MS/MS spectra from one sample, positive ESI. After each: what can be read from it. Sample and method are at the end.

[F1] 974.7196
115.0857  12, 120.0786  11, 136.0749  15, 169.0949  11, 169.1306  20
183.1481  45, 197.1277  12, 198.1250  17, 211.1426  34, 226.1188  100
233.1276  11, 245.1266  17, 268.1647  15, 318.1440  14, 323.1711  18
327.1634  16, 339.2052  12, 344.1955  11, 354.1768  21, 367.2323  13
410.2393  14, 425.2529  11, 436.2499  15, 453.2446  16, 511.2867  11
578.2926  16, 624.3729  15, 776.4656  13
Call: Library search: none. Formula: undetermined. Fragments with one fitting formula: 115.0857 C5H11N2O+. RT 5.0 min.

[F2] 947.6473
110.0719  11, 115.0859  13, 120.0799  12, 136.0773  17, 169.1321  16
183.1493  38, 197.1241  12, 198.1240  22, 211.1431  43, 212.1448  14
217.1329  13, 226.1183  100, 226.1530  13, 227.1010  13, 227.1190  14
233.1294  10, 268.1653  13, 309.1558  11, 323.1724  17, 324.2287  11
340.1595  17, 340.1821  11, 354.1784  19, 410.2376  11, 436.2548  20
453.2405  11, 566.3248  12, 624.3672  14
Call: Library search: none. Formula: undetermined. Fragments with one fitting formula: 120.0799 C8H10N+, 115.0859 C5H11N2O+. RT 5.0 min.

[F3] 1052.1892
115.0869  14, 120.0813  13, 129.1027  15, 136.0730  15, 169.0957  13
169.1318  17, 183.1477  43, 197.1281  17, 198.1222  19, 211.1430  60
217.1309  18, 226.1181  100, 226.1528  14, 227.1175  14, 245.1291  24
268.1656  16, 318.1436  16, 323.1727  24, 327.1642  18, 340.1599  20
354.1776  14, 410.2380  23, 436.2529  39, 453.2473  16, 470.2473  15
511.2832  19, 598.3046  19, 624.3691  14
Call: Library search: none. Formula: undetermined. Fragments with one fitting formula: 129.1027 C6H13N2O+, 120.0813 C8H10N+, 115.0869 C5H11N2O+. RT 5.1 min.

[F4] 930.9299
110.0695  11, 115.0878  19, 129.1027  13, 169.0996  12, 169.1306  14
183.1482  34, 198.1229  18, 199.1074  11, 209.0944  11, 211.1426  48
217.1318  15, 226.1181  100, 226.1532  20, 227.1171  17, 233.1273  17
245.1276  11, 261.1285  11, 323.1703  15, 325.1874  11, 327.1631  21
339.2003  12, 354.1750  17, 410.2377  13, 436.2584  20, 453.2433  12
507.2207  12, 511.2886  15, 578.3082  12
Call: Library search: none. Formula: undetermined. Fragments with one fitting formula: 129.1027 C6H13N2O+. RT 5.1 min.

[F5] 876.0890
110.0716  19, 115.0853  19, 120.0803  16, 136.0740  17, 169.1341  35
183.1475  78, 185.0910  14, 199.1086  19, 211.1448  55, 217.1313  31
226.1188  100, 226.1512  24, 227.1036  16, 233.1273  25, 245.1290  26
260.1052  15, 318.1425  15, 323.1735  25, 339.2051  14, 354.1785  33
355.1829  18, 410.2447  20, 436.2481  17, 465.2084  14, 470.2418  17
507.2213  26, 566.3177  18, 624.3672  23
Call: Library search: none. Formula: undetermined. Fragments with one fitting formula: 169.1341 C9H17N2O+, 120.0803 C8H10N+. Possible markers: 120.0803 (phenylalanine immonium). RT 5.1 min.

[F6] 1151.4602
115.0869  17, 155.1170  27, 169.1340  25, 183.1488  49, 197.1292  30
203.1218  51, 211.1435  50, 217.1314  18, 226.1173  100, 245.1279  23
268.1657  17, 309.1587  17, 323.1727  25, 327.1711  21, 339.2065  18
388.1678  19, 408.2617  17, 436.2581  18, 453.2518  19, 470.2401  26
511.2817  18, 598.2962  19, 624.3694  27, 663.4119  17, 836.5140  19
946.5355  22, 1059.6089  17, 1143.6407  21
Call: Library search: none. Formula: undetermined. Fragments with one fitting formula: 169.1340 C9H17N2O+, 115.0869 C5H11N2O+. RT 5.2 min.

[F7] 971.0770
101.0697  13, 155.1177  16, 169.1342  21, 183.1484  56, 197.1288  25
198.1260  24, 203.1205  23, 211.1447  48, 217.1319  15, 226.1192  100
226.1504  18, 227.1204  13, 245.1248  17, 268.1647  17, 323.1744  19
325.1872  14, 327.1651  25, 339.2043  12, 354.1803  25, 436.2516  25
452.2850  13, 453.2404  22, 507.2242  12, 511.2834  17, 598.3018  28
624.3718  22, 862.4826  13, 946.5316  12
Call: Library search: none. Formula: undetermined. Fragments with one fitting formula: 169.1342 C9H17N2O+, 155.1177 C8H15N2O+. RT 5.2 min.

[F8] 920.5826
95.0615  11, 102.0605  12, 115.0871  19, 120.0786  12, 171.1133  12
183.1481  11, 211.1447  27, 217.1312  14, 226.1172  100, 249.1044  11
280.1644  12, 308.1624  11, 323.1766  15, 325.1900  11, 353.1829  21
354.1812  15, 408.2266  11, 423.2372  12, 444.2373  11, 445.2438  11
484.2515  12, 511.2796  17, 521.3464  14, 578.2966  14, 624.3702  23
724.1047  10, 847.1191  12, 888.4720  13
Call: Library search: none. Formula: undetermined. Fragments with one fitting formula: 115.0871 C5H11N2O+. RT 5.6 min.

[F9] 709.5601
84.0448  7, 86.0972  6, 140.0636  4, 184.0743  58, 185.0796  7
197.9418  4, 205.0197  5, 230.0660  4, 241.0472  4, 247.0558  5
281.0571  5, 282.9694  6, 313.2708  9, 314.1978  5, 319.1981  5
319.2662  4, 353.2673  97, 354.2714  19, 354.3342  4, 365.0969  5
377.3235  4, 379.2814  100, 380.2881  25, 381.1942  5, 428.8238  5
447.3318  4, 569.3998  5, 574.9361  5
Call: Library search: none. Formula: undetermined. Fragments with one fitting formula: 86.0972 C5H12N+, 84.0448 C4H6NO+. RT 8.0 min.

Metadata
Organism: Homo sapiens
Acquired on: maXis
Clinical group: healthy
Extract: methanol-water (4:1)
Material: breast milk
Method: positive ESI, C18 RP-UPLC, maXis Impact, 5 uL injection
